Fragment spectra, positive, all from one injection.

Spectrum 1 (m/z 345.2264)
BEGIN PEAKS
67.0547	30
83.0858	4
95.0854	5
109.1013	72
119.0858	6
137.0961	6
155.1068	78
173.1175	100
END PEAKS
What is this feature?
Ion formula probably C18H33O6+. tR 558 s.
Peaks: 173.1175: C9H17O3+ loss of C9H16O3; 155.1068: C9H15O2+ loss of C9H18O4; 137.0961: C9H13O+; 119.0858: C9H11+; 109.1013: C8H13+; 95.0854: C7H11+; 83.0858: C6H11+; 67.0547: C5H7+

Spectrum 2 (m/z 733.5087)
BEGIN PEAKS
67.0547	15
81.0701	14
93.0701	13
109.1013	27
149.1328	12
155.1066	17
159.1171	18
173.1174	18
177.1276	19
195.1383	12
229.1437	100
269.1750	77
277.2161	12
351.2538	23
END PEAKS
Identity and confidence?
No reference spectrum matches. Ranked ion formulas (unconfirmed): C39H73O12+ (score 0.30, explains 100%). By mass alone: 173.1174 C9H17O3+, 159.1171 C12H15+, 155.1066 C9H15O2+, 149.1328 C11H17+, 109.1013 C8H13+, 93.0701 C7H9+, 81.0701 C6H9+, 67.0547 C5H7+. tR 521 s.

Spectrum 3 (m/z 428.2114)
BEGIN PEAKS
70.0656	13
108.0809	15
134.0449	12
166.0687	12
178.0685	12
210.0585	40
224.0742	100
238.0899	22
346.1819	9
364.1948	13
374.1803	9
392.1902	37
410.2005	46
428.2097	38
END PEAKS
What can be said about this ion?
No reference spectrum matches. Ranked ion formulas (unconfirmed): C21H34NO6S+ (score 0.52, explains 97%). Assuming C21H34NO6S+: fragment formulas: 410.2005 C21H32NO5S+, 392.1902 C21H30NO4S+, 374.1803 C21H28NO3S+, 364.1948 C20H30NO3S+, 238.0899 C12H16NO2S+, 224.0742 C11H14NO2S+, 210.0585 C10H12NO2S+, 178.0685 C10H12NS+, 166.0687 C9H12NS+, 134.0449 C4H8NO4+, 108.0809 C7H10N+, 70.0656 C4H8N+. Mass differences fit H2O to 410.2005, 2 H2O to 392.1902, CH2O2 + H2O to 364.1948. tR 545 s.

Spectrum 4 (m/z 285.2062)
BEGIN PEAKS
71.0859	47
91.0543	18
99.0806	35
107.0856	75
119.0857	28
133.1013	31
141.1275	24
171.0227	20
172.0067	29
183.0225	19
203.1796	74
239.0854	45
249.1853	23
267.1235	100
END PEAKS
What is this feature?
Ion C16H29O4+, likely [M+H]+ of C16H28O4; structure open. tR 536 s.
Peaks: 249.1853: C16H25O2+ loss of 2 H2O; 203.1796: C15H23+ loss of CH6O4; 141.1275: C9H17O+ loss of C7H12O3; 133.1013: C10H13+ loss of C6H16O4; 119.0857: C9H11+ loss of C7H18O4; 107.0856: C8H11+ loss of C8H18O4; 99.0806: C6H11O+ loss of C10H18O3; 91.0543: C7H7+ loss of C9H22O4; 71.0859: C5H11+

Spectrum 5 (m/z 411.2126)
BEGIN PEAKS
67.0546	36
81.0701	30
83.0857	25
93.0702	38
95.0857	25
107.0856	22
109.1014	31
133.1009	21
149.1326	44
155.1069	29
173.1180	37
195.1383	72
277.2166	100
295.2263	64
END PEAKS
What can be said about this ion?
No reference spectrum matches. Ranked ion formulas (unconfirmed): C20H31N2O7+ (score 0.60, explains 100%). Assuming C20H31N2O7+: main product ions: 295.2263 C18H31O3+, 277.2166 C18H29O2+, 195.1383 C12H19O2+, 173.1180 C9H17O3+, 155.1069 C9H15O2+, 149.1326 C11H17+, 133.1009 C10H13+, 109.1014 C8H13+, 107.0856 C8H11+, 95.0857 C7H11+, 93.0702 C7H9+, 83.0857 C6H11+, 81.0701 C6H9+, 67.0546 C5H7+. tR 561 s.

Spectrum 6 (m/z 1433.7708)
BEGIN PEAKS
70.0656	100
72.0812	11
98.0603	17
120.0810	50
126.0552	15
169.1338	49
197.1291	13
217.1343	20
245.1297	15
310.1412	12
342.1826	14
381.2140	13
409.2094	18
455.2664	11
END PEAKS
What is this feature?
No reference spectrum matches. Formula: undetermined. By mass alone: 169.1338 C9H17N2O+, 126.0552 C6H8NO2+, 120.0810 C8H10N+, 98.0603 C5H8NO+, 72.0812 C4H10N+, 70.0656 C4H8N+. Possible markers: 120.0810 (phenylalanine immonium), 70.0656 (proline immonium). tR 498 s.

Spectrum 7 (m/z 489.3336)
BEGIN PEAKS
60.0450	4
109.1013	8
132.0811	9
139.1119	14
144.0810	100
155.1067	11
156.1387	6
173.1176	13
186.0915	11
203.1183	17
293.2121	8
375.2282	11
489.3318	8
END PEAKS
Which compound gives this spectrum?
Ion C28H45N2O5+, likely [M+H]+ of C28H44N2O5; structure open. tR 515 s.
Peaks: 489.3318: C28H45N2O5+ precursor; 375.2282: C21H31N2O4+ loss of C7H14O; 293.2121: C18H29O3+ loss of C10H16N2O2; 203.1183: C12H15N2O+; 186.0915: C12H12NO+; 173.1176: C9H17O3+; 156.1387: C9H18NO+; 155.1067: C9H15O2+; 144.0810: C10H10N+; 139.1119: C9H15O+; 132.0811: C9H10N+; 109.1013: C8H13+; 60.0450: C2H6NO+

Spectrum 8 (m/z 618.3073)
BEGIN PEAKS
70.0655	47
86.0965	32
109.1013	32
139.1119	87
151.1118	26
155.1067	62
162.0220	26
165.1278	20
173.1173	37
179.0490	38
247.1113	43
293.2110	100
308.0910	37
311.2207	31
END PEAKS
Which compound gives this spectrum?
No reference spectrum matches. Formula: undetermined. By mass alone: 173.1173 C9H17O3+, 165.1278 C11H17O+, 155.1067 C9H15O2+, 151.1118 C10H15O+, 139.1119 C9H15O+, 109.1013 C8H13+, 86.0965 C5H12N+, 70.0655 C4H8N+. Possible markers: 86.0965 (leucine or isoleucine immonium), 70.0655 (proline immonium). tR 502 s.

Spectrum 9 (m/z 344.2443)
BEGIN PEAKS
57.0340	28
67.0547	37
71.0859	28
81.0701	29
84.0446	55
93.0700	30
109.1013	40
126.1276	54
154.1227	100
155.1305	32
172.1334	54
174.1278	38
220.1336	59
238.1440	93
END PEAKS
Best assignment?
Ion formula probably C18H34NO5+. This spectrum alone may not be enough to confirm it. tR 547 s.
Peaks: 174.1278: C12H16N+ loss of C6H18O5; 172.1334: C9H18NO2+ loss of C9H16O3; 154.1227: C9H16NO+ loss of C9H18O4; 109.1013: C8H13+; 93.0700: C7H9+; 81.0701: C6H9+; 71.0859: C5H11+; 67.0547: C5H7+; 57.0340: C3H5O+

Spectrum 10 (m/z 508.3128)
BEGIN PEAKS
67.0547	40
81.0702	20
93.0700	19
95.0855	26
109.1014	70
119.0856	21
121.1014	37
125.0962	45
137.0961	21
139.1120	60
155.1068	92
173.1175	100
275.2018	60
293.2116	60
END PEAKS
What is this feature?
Ion formula probably C24H46NO10+. tR 546 s.
Peaks: 275.2018: C18H27O2+; 173.1175: C9H17O3+; 155.1068: C9H15O2+; 139.1120: C9H15O+; 137.0961: C9H13O+; 125.0962: C8H13O+; 121.1014: C9H13+; 119.0856: C9H11+; 109.1014: C8H13+; 95.0855: C7H11+; 93.0700: C7H9+; 81.0702: C6H9+; 67.0547: C5H7+

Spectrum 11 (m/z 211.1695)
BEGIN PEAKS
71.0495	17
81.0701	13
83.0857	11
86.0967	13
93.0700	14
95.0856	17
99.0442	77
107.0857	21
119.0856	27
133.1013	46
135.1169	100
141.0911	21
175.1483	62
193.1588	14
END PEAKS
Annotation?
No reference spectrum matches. Formula: undetermined. Mass differences fit H2O to 193.1588, 2 H2O to 175.1483. By mass alone: 141.0911 C8H13O2+, 135.1169 C10H15+, 107.0857 C8H11+, 99.0442 C5H7O2+, 95.0856 C7H11+, 93.0700 C7H9+, 83.0857 C6H11+, 81.0701 C6H9+, 71.0495 C4H7O+. tR 515 s.

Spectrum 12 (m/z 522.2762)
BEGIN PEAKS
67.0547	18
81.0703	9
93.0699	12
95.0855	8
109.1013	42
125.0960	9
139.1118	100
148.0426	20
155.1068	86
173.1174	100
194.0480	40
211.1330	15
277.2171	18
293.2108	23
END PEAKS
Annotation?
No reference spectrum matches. Formula: undetermined. By mass alone: 173.1174 C9H17O3+, 155.1068 C9H15O2+, 139.1118 C9H15O+, 125.0960 C8H13O+, 109.1013 C8H13+, 95.0855 C7H11+, 93.0699 C7H9+, 81.0703 C6H9+, 67.0547 C5H7+. tR 559 s.

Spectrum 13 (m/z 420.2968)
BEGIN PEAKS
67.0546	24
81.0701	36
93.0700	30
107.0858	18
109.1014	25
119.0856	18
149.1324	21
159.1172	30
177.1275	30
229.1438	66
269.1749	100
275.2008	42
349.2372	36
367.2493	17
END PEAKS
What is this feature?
Ion C21H42NO7+, likely [M+NH4]+ of C21H38O7; structure open. tR 494 s.
Peaks: 367.2493: C21H35O5+ loss of 2 H2O + NH3; 349.2372: C21H33O4+ loss of H9NO3; 275.2008: C18H27O2+ loss of C3H15NO5; 229.1438: C12H21O4+ loss of C9H21NO3; 177.1275: C12H17O+; 159.1172: C12H15+; 149.1324: C11H17+; 119.0856: C9H11+; 109.1014: C8H13+; 107.0858: C8H11+; 93.0700: C7H9+; 81.0701: C6H9+; 67.0546: C5H7+

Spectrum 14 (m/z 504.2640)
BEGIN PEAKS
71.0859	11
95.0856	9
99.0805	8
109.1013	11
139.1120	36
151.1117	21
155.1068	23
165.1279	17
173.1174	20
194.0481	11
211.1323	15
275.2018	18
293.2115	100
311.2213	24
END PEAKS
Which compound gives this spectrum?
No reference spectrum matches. Ranked ion formulas (unconfirmed): C24H42NO8S+ (score 0.39, explains 100%); C20H42NO13+ (score 0.14, explains 96%). By mass alone: 173.1174 C9H17O3+, 165.1279 C11H17O+, 155.1068 C9H15O2+, 151.1117 C10H15O+, 139.1120 C9H15O+, 109.1013 C8H13+, 99.0805 C6H11O+, 95.0856 C7H11+, 71.0859 C5H11+. tR 541 s.

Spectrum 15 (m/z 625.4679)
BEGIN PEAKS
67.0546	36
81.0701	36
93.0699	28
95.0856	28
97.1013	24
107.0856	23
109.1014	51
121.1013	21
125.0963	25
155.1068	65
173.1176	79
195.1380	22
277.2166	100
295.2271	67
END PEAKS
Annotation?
The ion is C36H65O8+. This scan alone may not settle the call. tR 556 s.
Peaks: 295.2271: C18H31O3+; 277.2166: C18H29O2+; 195.1380: C12H19O2+; 173.1176: C9H17O3+; 155.1068: C9H15O2+; 125.0963: C8H13O+; 121.1013: C9H13+; 109.1014: C8H13+; 107.0856: C8H11+; 97.1013: C7H13+; 95.0856: C7H11+; 93.0699: C7H9+; 81.0701: C6H9+; 67.0546: C5H7+

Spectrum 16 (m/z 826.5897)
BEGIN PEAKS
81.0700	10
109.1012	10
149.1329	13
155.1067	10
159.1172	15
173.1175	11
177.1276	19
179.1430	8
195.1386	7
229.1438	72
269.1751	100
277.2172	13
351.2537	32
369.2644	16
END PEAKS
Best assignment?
Ion formula probably C42H84NO14+. This ion alone may not settle the call. tR 519 s.
Peaks: 369.2644: C21H37O5+; 351.2537: C21H35O4+; 277.2172: C18H29O2+; 269.1751: C15H25O4+; 229.1438: C12H21O4+; 195.1386: C12H19O2+; 179.1430: C12H19O+; 177.1276: C12H17O+; 173.1175: C9H17O3+; 159.1172: C12H15+; 155.1067: C9H15O2+; 149.1329: C11H17+; 109.1012: C8H13+; 81.0700: C6H9+

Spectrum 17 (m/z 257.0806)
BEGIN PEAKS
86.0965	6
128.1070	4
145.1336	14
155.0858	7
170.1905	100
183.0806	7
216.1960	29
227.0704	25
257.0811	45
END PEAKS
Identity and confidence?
Ion formula probably C15H13O4+. May be an in-source fragment. Much of the strong signal is not assigned to this ion. tR 495 s.

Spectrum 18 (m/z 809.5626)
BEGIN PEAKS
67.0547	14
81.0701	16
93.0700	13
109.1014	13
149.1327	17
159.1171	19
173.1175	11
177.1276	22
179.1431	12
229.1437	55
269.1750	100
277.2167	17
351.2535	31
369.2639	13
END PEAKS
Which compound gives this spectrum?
Ion formula probably C42H81O14+. This ion alone may not settle the call. tR 518 s.
Peaks: 369.2639: C21H37O5+; 351.2535: C21H35O4+; 277.2167: C18H29O2+; 269.1750: C15H25O4+; 229.1437: C12H21O4+; 179.1431: C12H19O+; 177.1276: C12H17O+; 173.1175: C9H17O3+; 159.1171: C12H15+; 149.1327: C11H17+; 109.1014: C8H13+; 93.0700: C7H9+; 81.0701: C6H9+; 67.0547: C5H7+

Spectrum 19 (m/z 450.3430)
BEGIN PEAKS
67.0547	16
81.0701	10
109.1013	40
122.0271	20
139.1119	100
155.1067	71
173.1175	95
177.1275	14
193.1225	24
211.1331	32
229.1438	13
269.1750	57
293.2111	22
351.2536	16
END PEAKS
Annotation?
Ion formula probably C23H48NO7+. tR 517 s.
Peaks: 351.2536: C21H35O4+ loss of C2H13NO3; 229.1438: C12H21O4+; 211.1331: C12H19O3+; 193.1225: C12H17O2+; 177.1275: C12H17O+; 173.1175: C9H17O3+; 155.1067: C9H15O2+; 139.1119: C9H15O+; 109.1013: C8H13+; 81.0701: C6H9+; 67.0547: C5H7+

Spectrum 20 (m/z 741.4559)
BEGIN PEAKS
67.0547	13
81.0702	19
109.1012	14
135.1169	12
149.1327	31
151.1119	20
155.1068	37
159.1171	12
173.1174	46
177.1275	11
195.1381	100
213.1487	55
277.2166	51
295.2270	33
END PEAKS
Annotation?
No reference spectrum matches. Ranked ion formulas (unconfirmed): C36H70O13P+ (score 0.29, explains 100%); C41H66NaO10+ (score 0.15, explains 100%); C43H65O10+ (score 0.15, explains 100%). By mass alone: 173.1174 C9H17O3+, 159.1171 C12H15+, 155.1068 C9H15O2+, 151.1119 C10H15O+, 149.1327 C11H17+, 135.1169 C10H15+, 109.1012 C8H13+, 81.0702 C6H9+, 67.0547 C5H7+. tR 558 s.

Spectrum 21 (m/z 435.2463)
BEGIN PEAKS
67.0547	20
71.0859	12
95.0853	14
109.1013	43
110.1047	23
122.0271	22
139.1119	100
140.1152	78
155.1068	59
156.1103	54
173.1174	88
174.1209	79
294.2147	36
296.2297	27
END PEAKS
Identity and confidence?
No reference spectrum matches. Formula: undetermined. By mass alone: 173.1174 C9H17O3+, 155.1068 C9H15O2+, 139.1119 C9H15O+, 109.1013 C8H13+, 95.0853 C7H11+, 71.0859 C5H11+, 67.0547 C5H7+. tR 507 s.

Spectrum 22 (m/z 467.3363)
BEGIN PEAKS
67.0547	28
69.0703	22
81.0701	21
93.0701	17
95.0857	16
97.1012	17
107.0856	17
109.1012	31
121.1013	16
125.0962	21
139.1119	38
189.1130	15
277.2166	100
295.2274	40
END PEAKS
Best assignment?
Ion formula probably C27H47O6+. tR 557 s.
Peaks: 295.2274: C18H31O3+ loss of C9H16O3; 277.2166: C18H29O2+ loss of C9H18O4; 189.1130: C9H17O4+; 139.1119: C9H15O+; 125.0962: C8H13O+; 121.1013: C9H13+; 109.1012: C8H13+; 107.0856: C8H11+; 97.1012: C7H13+; 95.0857: C7H11+; 93.0701: C7H9+; 81.0701: C6H9+; 69.0703: C5H9+; 67.0547: C5H7+

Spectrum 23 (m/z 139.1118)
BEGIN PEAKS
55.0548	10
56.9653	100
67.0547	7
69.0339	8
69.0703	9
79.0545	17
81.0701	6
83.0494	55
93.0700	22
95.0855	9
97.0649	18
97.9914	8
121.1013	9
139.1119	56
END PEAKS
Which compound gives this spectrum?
The ion is C9H15O+. tR 506 s.
Peaks: 139.1119: C9H15O+ precursor; 121.1013: C9H13+ loss of H2O; 97.0649: C6H9O+ loss of C3H6; 95.0855: C7H11+ loss of C2H4O; 93.0700: C7H9+ loss of C2H6O; 83.0494: C5H7O+ loss of C4H8; 81.0701: C6H9+ loss of C3H6O; 79.0545: C6H7+ loss of C3H8O; 69.0703: C5H9+ loss of C4H6O; 69.0339: C4H5O+ loss of C5H10; 67.0547: C5H7+ loss of C4H8O; 55.0548: C4H7+ loss of C5H8O

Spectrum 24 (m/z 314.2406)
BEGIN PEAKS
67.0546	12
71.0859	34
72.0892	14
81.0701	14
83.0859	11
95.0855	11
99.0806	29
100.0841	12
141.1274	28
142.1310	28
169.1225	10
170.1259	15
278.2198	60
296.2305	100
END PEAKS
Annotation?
The ion is C18H33O4+. What was isolated is the M+1 isotope of that ion. tR 533 s.

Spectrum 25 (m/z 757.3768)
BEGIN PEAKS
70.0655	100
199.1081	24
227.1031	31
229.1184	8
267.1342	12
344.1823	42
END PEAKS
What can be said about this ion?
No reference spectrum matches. Ranked ion formulas (unconfirmed): C36H57N2O15+ (score 0.15, explains 92%). By mass alone: 70.0655 C4H8N+. Possible markers: 70.0655 (proline immonium). tR 544 s.

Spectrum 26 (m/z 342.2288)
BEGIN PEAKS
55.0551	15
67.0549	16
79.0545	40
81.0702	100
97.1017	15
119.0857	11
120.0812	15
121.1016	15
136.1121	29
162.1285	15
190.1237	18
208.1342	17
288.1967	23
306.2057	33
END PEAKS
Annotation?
Ion formula probably C18H32NO5+. tR 541 s.
Peaks: 306.2057: C18H28NO3+ loss of 2 H2O; 288.1967: C18H26NO2+ loss of 3 H2O; 208.1342: C12H18NO2+ loss of C6H14O3; 162.1285: C11H16N+ loss of C7H16O5; 136.1121: C9H14N+; 121.1016: C9H13+; 120.0812: C8H10N+; 119.0857: C9H11+; 97.1017: C7H13+; 81.0702: C6H9+; 79.0545: C6H7+; 67.0549: C5H7+; 55.0551: C4H7+

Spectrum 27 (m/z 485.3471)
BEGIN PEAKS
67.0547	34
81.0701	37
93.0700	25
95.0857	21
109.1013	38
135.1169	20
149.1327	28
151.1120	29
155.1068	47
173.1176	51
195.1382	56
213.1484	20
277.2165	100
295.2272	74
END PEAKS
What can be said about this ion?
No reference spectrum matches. Ranked ion formulas (unconfirmed): C27H49O7+ (score 0.81, explains 100%). If right, neutral C27H48O7, [M+H]+. Assuming C27H49O7+: assigned ions: 295.2272 C18H31O3+, 277.2165 C18H29O2+, 213.1484 C12H21O3+, 195.1382 C12H19O2+, 173.1176 C9H17O3+, 155.1068 C9H15O2+, 151.1120 C10H15O+, 149.1327 C11H17+, 135.1169 C10H15+, 109.1013 C8H13+, 95.0857 C7H11+, 93.0700 C7H9+, 81.0701 C6H9+, 67.0547 C5H7+. tR 552 s.

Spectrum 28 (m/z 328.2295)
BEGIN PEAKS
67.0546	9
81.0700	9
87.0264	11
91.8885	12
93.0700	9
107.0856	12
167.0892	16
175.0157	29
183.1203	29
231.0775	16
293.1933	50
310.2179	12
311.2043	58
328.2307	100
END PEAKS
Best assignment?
Ion formula probably C18H34NO2S+. tR 497 s.
Peaks: 328.2307: C18H34NO2S+ precursor; 311.2043: C18H31O2S+ loss of NH3; 293.1933: C18H29OS+ loss of H2O + NH3; 183.1203: C11H19S+ loss of C7H15NO2; 167.0892: C10H15S+ loss of C8H19NO2; 107.0856: C8H11+; 93.0700: C7H9+; 87.0264: C4H7S+; 81.0700: C6H9+; 67.0546: C5H7+

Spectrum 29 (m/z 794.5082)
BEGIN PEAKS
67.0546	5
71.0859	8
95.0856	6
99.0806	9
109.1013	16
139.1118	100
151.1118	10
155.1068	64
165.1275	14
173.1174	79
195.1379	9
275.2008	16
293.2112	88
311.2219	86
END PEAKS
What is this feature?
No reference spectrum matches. Formula: undetermined. By mass alone: 173.1174 C9H17O3+, 165.1275 C11H17O+, 155.1068 C9H15O2+, 151.1118 C10H15O+, 139.1118 C9H15O+, 109.1013 C8H13+, 99.0806 C6H11O+, 95.0856 C7H11+, 71.0859 C5H11+, 67.0546 C5H7+. tR 559 s.

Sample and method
Source given for the study: 818|Bacteroides thetaiotaomicron
Mass spectrometer: Q Exactive
Sample metadata: method: C18 reverse phase, positive mode, Q Exactive; time: 72 h; treatment: Tomato extract; extract: C18 SPE, methanol-water (1:1); medium: PSB
Data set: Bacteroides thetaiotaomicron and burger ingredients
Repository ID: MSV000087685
